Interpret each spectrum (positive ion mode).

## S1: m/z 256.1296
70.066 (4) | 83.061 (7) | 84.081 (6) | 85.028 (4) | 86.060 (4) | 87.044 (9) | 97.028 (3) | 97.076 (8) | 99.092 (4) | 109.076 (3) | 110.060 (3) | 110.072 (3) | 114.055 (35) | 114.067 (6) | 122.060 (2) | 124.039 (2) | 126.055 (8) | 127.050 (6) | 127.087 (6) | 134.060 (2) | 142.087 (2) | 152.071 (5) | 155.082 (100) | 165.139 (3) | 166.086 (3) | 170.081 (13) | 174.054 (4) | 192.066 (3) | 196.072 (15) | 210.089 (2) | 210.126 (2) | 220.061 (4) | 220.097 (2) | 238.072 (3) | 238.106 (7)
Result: Candidate ion formulas, none certain: C11H18N3O4+ (score 0.76, explains 92%). If right, neutral C11H17N3O4, [M+H]+. If C11H18N3O4+: main product ions: 196.072 C8H10N3O3+, 174.054 C10H8NO2+, 170.081 C8H12NO3+, 155.082 C7H11N2O2+, 152.071 C8H10NO2+, 127.087 C6H11N2O+, 127.050 C5H7N2O2+, 126.055 C6H8NO2+, 114.067 C4H8N3O+, 114.055 C5H8NO2+, 97.076 C5H9N2+, 87.044 C4H7O2+, 86.060 C4H8NO+, 84.081 C5H10N+, 83.061 C4H7N2+. RT 0.4 min.

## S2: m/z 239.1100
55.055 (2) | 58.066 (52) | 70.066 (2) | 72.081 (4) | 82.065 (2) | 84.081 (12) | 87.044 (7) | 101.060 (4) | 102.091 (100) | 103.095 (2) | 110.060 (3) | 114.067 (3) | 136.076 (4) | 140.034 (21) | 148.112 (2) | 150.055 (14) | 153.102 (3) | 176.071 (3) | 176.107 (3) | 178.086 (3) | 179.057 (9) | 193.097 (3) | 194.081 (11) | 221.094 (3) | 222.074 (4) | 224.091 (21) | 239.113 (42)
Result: Low-mass fragments fit 102.091 C5H12NO+, 87.044 C4H7O2+, 84.081 C5H10N+. RT 0.4 min.

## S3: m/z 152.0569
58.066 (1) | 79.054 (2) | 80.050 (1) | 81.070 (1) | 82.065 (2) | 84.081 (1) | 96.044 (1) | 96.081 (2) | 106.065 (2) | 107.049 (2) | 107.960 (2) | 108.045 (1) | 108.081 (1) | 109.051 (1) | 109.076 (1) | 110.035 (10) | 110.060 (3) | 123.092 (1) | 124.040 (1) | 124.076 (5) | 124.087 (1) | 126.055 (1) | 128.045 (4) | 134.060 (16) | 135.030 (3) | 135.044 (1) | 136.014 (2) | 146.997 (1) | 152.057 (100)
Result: Ion formula C5H6N5O+; adduct and structure open. RT 0.4 min.

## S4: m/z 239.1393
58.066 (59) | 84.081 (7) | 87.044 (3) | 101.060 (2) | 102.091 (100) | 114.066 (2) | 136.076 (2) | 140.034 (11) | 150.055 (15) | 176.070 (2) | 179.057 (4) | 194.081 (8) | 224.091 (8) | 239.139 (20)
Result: Likely formula C12H18N2O3 ([M+H]+, ion C12H19N2O3+). A better scan would help confirm this. Confidence 0.81. RT 0.4 min.
Peak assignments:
239.139 = C12H19N2O3+ precursor
194.081 = C10H12NO3+
150.055 = C8H8NO2+
140.034 = C6H6NO3+
102.091 = C5H12NO+
84.081 = C5H10N+
58.066 = C3H8N+

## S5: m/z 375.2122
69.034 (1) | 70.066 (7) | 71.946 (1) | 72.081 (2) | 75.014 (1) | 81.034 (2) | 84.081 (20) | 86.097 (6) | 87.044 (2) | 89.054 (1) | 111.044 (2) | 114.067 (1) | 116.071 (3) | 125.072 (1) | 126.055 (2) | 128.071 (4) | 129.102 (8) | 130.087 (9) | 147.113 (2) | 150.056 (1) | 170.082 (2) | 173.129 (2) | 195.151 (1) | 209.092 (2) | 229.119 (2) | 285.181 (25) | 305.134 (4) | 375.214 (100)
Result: Tentative composition C17H31N2O7+. Another ion of the same compound would help confirm this. Confidence 0.59. RT 0.4 min.
Peak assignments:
375.214 = C17H31N2O7+ precursor
305.134 = C12H21N2O7+
285.181 = C14H25N2O4+
229.119 = C10H17N2O4+
173.129 = C8H17N2O2+
170.082 = C8H12NO3+
150.056 = C8H8NO2+
147.113 = C6H15N2O2+
130.087 = C6H12NO2+
129.102 = C6H13N2O+
128.071 = C6H10NO2+
126.055 = C6H8NO2+
125.072 = C6H9N2O+
116.071 = C5H10NO2+
111.044 = C6H7O2+
87.044 = C4H7O2+
86.097 = C5H12N+
84.081 = C5H10N+
81.034 = C5H5O+
72.081 = C4H10N+
70.066 = C4H8N+
69.034 = C4H5O+

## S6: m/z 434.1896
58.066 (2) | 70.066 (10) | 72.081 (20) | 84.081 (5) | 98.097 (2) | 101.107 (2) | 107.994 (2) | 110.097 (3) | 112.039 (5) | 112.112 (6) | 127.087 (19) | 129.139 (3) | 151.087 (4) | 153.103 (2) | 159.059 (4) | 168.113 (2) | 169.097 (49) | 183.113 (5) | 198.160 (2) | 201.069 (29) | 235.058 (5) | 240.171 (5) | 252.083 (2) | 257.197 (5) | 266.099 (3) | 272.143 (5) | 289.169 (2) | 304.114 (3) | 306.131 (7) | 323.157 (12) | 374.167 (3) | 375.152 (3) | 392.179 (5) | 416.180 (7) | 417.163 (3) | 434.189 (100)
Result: Likely formula C17H31N5O4S2 ([M+H]+, ion C17H32N5O4S2+). Likely class: Carboxylic acids and derivatives. Confidence 0.87. RT 0.4 min.
Peak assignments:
434.189 = C17H32N5O4S2+ precursor
417.163 = C17H29N4O4S2+
416.180 = C17H30N5O3S2+
392.179 = C15H30N5O3S2+
375.152 = C15H27N4O3S2+
374.167 = C15H28N5O2S2+
323.157 = C12H27N4O2S2+
306.131 = C12H24N3O2S2+
304.114 = C12H22N3O2S2+
289.169 = C12H25N4O2S+
272.143 = C12H22N3O2S+
266.099 = C9H20N3O2S2+
257.197 = C12H25N4O2+
240.171 = C12H22N3O2+
198.160 = C10H20N3O+
183.113 = C9H15N2O2+
169.097 = C8H13N2O2+
168.113 = C8H14N3O+
159.059 = C6H11N2OS+
153.103 = C8H13N2O+
151.087 = C8H11N2O+
129.139 = C7H17N2+
127.087 = C6H11N2O+
112.112 = C7H14N+
112.039 = C5H6NO2+
110.097 = C7H12N+
107.994 = C2H6NS2+
101.107 = C5H13N2+
98.097 = C6H12N+
84.081 = C5H10N+
72.081 = C4H10N+
70.066 = C4H8N+
58.066 = C3H8N+

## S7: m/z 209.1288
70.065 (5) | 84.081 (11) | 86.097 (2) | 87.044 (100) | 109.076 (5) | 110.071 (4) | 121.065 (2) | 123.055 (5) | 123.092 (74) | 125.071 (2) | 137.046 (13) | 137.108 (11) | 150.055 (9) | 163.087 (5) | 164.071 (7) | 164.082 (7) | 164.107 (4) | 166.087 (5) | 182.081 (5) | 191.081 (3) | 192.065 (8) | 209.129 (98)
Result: Tentative composition C11H17N2O2+. Confidence 0.50. RT 0.4 min.
Peak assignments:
209.129 = C11H17N2O2+ precursor
166.087 = C9H12NO2+
164.107 = C10H14NO+
164.071 = C9H10NO2+
163.087 = C9H11N2O+
150.055 = C8H8NO2+
137.108 = C8H13N2+
123.092 = C7H11N2+
123.055 = C6H7N2O+
109.076 = C6H9N2+
87.044 = C4H7O2+
84.081 = C5H10N+
70.065 = C4H8N+

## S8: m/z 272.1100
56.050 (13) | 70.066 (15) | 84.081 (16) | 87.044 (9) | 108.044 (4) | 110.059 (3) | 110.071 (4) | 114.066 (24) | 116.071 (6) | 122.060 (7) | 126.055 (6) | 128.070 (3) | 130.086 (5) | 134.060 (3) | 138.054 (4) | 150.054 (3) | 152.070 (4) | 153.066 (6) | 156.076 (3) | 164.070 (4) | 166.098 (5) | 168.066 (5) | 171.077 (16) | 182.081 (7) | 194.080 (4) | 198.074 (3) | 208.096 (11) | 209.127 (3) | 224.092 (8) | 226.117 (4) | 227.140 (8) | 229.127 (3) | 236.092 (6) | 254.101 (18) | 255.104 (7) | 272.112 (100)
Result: Ion formula C10H19NNaO6+; adduct and structure open. Another ion of the same compound would help confirm this. Confidence 0.96. RT 0.3 min.
Peak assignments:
272.112 = C10H19NNaO6+ precursor
198.074 = C7H13NNaO4+
194.080 = C8H13NNaO3+
182.081 = C9H12NO3+
168.066 = C8H10NO3+
164.070 = C9H10NO2+
152.070 = C8H10NO2+
150.054 = C8H8NO2+
138.054 = C7H8NO2+
134.060 = C8H8NO+
130.086 = C6H12NO2+
128.070 = C6H10NO2+
126.055 = C6H8NO2+
122.060 = C7H8NO+
110.059 = C6H8NO+
108.044 = C6H6NO+
87.044 = C4H7O2+
84.081 = C5H10N+
70.066 = C4H8N+
56.050 = C3H6N+

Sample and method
Organism: Mus musculus
Instrument: Q Exactive
Preparation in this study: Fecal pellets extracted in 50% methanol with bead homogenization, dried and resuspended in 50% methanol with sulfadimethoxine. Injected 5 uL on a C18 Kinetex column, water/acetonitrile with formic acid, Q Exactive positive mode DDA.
Sample: treatment: heat-killed Mycobacterium vaccae immunization (vs vehicle); setting: chronic disruption of rhythms; social defeat: SD; material: feces; method: C18 reverse phase, positive mode, Q Exactive; strain: C57BL/6N; latitude and longitude as deposited: 40.10 N, 107.25 W; time: day 62
Dataset: ONR Primary - Stool
Repository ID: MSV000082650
